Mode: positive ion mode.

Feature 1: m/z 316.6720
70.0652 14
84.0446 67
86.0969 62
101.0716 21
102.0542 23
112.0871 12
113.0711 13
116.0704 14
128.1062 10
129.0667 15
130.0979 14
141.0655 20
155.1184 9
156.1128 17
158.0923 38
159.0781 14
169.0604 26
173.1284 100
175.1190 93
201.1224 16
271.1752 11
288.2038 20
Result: Small ions: 116.0704 C5H10NO2+, 113.0711 C5H9N2O+, 112.0871 C5H10N3+, 101.0716 C4H9N2O+, 86.0969 C5H12N+, 84.0446 C4H6NO+, 70.0652 C4H8N+. Often a marker: 86.0969 (leucine or isoleucine immonium), 84.0446 (glutamate or glutamine fragment); isomers are possible. tR 3.0 min.

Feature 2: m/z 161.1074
91.0543 7 C7H7+ loss of C3H6N2
103.0541 4
115.0542 19 C9H7+ loss of CH6N2
116.0572 4
117.0686 23
127.0539 5
128.0510 4
142.0657 3
143.0732 43 C10H9N+•
144.0807 100 C10H10N+ loss of NH3
145.0842 11
155.0605 6
Result: Likely Tryptamine, NCCc1c[nH]c2ccccc12 (C10H12N2, [M+H]+). Class: Indoles and derivatives. tR 3.0 min.
Structure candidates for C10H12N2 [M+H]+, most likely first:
- 83% Tryptamine, NCCc1c[nH]c2ccccc12
- 17% something else

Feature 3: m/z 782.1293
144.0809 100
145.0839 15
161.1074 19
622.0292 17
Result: Small ions: 161.1074 C10H13N2+, 144.0809 C10H10N+. tR 3.0 min.

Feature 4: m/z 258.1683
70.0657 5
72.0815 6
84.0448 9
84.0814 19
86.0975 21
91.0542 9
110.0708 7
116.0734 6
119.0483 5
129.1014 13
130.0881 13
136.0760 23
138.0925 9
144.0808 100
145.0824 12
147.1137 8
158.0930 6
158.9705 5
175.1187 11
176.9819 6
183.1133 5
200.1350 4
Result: Small ions: 110.0708 C5H8N3+, 72.0815 C4H10N+. tR 3.0 min.

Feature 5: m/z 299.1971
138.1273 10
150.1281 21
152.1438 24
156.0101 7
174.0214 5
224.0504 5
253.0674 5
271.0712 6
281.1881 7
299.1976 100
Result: Candidate ion formulas, none certain: C15H27N2O4+ (score 0.86, explains 47%). Top candidate: [M+H]+ of C15H26N2O4. Under C15H27N2O4+: assigned ions: 152.1438 C10H18N+, 150.1281 C10H16N+, 138.1273 C9H16N+. tR 1.5 min.

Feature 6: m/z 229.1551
70.0655 17 C4H8N+
72.0811 13 C4H10N+
84.0817 17 C5H10N+
84.9601 14
86.0965 38 C5H12N+
112.0851 8
115.0553 34 C9H7+
116.0701 48 C5H10NO2+
117.0571 23 C8H7N+•
130.0655 51 C9H8N+ loss of C2H13NO3
130.0942 14
132.0808 100 C9H10N+ loss of C2H11NO3
142.0643 28
143.0731 14 C10H9N+•
144.0797 48
147.1163 7
158.0938 22
159.0917 69 C10H11N2+ loss of CH10O3
160.0804 10
170.0586 38
171.0634 8
175.1194 26
Result: Tentative composition C11H21N2O3+. Class: Carboxylic acids and derivatives. tR 3.0 min.

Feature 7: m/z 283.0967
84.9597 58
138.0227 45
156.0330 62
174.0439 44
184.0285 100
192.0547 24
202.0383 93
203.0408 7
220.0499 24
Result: Probably not a sample metabolite as such: calcium adduct ion, CaC11H19N2O4+. tR 1.3 min.

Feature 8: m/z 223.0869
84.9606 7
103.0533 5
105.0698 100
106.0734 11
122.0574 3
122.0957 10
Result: Tentative composition C14H11N2O+. tR 1.6 min.

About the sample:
Species: Acinonyx jubatus
Instrument: maXis
This injection: treatment: diet change to new meat diet; time: DAY 4; health: healthy; material: feces; method: C18 positive ESI maXis
Study: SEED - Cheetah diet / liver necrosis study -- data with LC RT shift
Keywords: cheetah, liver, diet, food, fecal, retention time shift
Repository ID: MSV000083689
